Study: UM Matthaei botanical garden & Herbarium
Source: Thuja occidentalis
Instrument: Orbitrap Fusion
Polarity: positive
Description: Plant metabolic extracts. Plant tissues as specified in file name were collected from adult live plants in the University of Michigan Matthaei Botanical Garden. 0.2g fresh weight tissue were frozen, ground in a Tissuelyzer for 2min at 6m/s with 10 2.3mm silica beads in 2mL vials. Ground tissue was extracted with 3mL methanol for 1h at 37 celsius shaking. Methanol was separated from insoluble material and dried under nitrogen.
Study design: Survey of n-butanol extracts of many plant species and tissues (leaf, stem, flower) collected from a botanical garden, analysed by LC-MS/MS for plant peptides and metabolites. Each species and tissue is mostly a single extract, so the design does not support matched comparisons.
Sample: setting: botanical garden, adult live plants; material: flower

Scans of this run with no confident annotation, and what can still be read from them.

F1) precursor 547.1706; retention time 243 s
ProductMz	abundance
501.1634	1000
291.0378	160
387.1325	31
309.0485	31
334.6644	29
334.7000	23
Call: Precursor loses CH2O2 to 501.1634. Candidate ion formulas, none certain: C21H31N4O11S+, score 0.29. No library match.

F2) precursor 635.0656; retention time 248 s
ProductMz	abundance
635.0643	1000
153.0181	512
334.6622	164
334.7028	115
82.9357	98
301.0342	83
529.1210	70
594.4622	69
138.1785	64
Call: Best ion formula, uncertain: C27H21O18+. The selected precursor is its M+2 isotope peak. (p = 0.54)

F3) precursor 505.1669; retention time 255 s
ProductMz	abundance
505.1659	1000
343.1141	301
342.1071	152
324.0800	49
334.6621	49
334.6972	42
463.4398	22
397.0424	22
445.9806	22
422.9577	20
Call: Best ion formula, uncertain: C23H30NaO11+. This scan alone may not settle the call. (p = 0.86).
Peaks:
- 324.0800 C13H17NaO8+•
- 342.1071 C17H19NaO6+•
- 343.1141 C17H20NaO6+
- 505.1659 C23H30NaO11+ (precursor)
Possible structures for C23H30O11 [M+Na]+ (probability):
- COc1c(C)c2c(c(OC3OC(CO)C(O)C(O)C3O)c1CC=C(C)CCC(=O)O)C(=O)OC2 0.30
- other 0.70

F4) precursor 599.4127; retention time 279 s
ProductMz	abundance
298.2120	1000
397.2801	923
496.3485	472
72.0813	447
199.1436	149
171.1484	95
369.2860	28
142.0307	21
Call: Likely formula C29H54N6O7 ([M+H]+, ion C29H55N6O7+). (p = 0.89).
Peaks:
- 72.0813 C4H10N+
- 171.1484 C9H19N2O+
- 199.1436 C10H19N2O2+
- 298.2120 C15H28N3O3+
- 397.2801 C20H37N4O4+
- 496.3485 C25H46N5O5+

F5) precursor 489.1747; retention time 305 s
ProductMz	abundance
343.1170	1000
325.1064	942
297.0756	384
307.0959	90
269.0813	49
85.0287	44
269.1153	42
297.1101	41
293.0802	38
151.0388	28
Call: Likely formula C25H28O10 ([M+H]+, ion C25H29O10+). (p = 0.86).
Peaks:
- 85.0287 C4H5O2+
- 269.0813 C16H13O4+
- 297.0756 C17H13O5+
- 307.0959 C19H15O4+
- 325.1064 C19H17O5+
- 343.1170 C19H19O6+

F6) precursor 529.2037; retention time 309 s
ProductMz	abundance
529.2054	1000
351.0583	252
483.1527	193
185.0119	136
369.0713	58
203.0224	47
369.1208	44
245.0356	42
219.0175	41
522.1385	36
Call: Ion formula C26H34NaO10+; adduct and structure open. Another ion of the same compound would help confirm this.

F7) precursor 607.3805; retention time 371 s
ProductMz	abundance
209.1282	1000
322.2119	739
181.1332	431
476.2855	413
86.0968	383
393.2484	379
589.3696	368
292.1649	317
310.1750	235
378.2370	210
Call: Likely formula C30H50N6O7 ([M+H]+, ion C30H51N6O7+). Likely class: Carboxylic acids and derivatives. (p = 0.86).
Peaks:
- 86.0968 C5H12N+
- 181.1332 C10H17N2O+
- 209.1282 C11H17N2O2+
- 292.1649 C15H22N3O3+
- 322.2119 C17H28N3O3+
- 393.2484 C20H33N4O4+
- 476.2855 C24H38N5O5+
- 589.3696 C30H49N6O6+ (loss of H2O)
Possible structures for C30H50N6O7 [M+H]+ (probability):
- fusahexin, CC(C)CC1NC(=O)C(C)NC(=O)C(CC(C)C)NC(=O)C(CC(C)C)NC(=O)C2CCC3OC(C)C(NC1=O)C(=O)N32 0.16
- other 0.84

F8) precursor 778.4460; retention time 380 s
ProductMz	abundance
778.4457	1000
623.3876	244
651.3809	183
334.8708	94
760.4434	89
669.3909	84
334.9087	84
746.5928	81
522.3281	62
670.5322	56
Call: Best ion formula, uncertain: C39H61N7NaO8+. Another ion of the same compound would help confirm this.

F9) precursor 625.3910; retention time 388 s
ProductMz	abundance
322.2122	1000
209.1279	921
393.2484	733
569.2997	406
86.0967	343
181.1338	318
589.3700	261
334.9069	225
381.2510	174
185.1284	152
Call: Best ion formula, uncertain: C30H53N6O8+. (p = 0.65).
Peaks:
- 86.0967 C5H12N+
- 181.1338 C10H17N2O+
- 185.1284 C9H17N2O2+
- 209.1279 C11H17N2O2+
- 322.2122 C17H28N3O3+
- 589.3700 C30H49N6O6+ (loss of 2 H2O)

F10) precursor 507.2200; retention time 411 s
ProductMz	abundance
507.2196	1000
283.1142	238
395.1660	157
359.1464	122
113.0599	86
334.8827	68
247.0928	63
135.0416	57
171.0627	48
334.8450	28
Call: Likely formula C24H36O10 ([M+Na]+, ion C24H36NaO10+). (p = 0.80).
Peaks:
- 113.0599 C6H9O2+
- 135.0416 C6H8NaO2+
- 171.0627 C6H12NaO4+
- 283.1142 C12H20NaO6+
- 359.1464 C18H24NaO6+
- 395.1660 C18H28NaO8+
- 507.2196 C24H36NaO10+ (precursor)

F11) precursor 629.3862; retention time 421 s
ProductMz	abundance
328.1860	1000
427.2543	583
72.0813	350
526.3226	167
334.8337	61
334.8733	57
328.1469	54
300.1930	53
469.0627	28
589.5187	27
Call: Best ion formula, uncertain: C29H53N6O9+. (p = 0.65).
Peaks:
- 72.0813 C4H10N+
- 328.1469 C9H22N5O8+
- 328.1860 C15H26N3O5+
- 427.2543 C20H35N4O6+
- 526.3226 C25H44N5O7+

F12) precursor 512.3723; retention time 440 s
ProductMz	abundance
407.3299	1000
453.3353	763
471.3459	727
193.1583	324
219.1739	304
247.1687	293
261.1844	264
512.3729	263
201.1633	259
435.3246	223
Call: Best ion formula, uncertain: C32H50NO4+. Another ion of the same compound would help confirm this. (p = 0.81).
Peaks:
- 193.1583 C13H21O+
- 201.1633 C15H21+
- 219.1739 C15H23O+
- 247.1687 C16H23O2+
- 261.1844 C17H25O2+
- 407.3299 C29H43O+
- 435.3246 C30H43O2+ (loss of C2H7NO2)
- 453.3353 C30H45O3+ (loss of C2H5NO)
- 471.3459 C30H47O4+ (loss of C2H3N)
- 512.3729 C32H50NO4+ (precursor)

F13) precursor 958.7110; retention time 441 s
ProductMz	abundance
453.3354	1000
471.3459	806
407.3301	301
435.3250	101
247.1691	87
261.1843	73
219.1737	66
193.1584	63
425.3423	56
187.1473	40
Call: Likely formula C30H46O4 ([2M+NH4]+, ion C60H96NO8+). Another ion of the same compound would help confirm this. (p = 0.83).
Peaks:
- 187.1473 C14H19+
- 193.1584 C13H21O+
- 219.1737 C15H23O+
- 247.1691 C16H23O2+
- 261.1843 C17H25O2+
- 407.3301 C29H43O+
- 425.3423 C29H45O2+
- 435.3250 C30H43O2+
- 453.3354 C30H45O3+
- 471.3459 C30H47O4+
